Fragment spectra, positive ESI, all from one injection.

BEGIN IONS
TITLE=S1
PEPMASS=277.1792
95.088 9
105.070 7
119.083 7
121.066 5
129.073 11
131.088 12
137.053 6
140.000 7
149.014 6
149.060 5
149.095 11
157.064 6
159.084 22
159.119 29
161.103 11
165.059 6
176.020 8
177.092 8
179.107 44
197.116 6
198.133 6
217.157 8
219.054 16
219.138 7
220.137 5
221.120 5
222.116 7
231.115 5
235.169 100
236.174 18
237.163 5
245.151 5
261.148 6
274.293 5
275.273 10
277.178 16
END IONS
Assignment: Tentative composition C17H25O3+. (p = 0.53). Retention time: 300 s.
Peak assignments: 105.070 C8H9+; 121.066 C8H9O+; 149.060 C9H9O2+; 149.095 C10H13O+; 177.092 C11H13O2+; 179.107 C11H15O2+; 219.138 C14H19O2+; 235.169 C15H23O2+; 261.148 C16H21O3+; 277.178 C17H25O3+ precursor
Chance of each structure for C17H24O3 [M+H]+: C=C1C(C2C(CCC(C)=O)C2(C)C)=CCC1OC(C)=O (0.20); something else (0.80)

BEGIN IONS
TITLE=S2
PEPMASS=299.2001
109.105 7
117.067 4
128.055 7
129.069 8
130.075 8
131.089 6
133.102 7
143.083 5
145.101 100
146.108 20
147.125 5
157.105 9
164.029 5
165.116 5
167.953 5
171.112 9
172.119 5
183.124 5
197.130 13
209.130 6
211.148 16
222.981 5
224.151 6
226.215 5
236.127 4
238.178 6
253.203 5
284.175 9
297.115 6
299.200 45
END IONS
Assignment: Tentative composition C20H27O2+. (p = 0.57). Retention time: 306 s.
Peak assignments: 129.069 C10H9+; 133.102 C10H13+; 145.101 C11H13+; 146.108 C11H14+•; 211.148 C16H19+; 299.200 C20H27O2+ precursor

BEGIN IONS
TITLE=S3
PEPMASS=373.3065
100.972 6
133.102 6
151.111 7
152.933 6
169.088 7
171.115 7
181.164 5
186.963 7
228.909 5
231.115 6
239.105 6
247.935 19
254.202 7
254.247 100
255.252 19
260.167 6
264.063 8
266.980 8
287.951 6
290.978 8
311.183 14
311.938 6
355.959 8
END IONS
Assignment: C20H41N2O4+; most likely C20H40N2O4 as [M+H]+. No structure assigned. (p = 0.71). Retention time: 319 s.
Peak assignments: 133.102 C10H13+; 254.247 C16H32NO+
Chance of each structure for C20H40N2O4 [M+H]+: CCCCCCCCCCCCCC(=O)NCCN(CCO)CC(=O)O (0.39); something else (0.61)

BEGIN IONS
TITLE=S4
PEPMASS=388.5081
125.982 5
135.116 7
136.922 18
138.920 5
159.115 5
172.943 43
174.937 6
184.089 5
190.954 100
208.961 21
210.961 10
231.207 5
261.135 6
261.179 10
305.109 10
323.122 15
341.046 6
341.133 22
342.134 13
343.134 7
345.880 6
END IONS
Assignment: Likely inorganic or metal-containing ion. (p = 0.80). Retention time: 320 s.

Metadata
Source given for the study: Coral
Instrument: Q Exactive
Title: Coral Organelles
MassIVE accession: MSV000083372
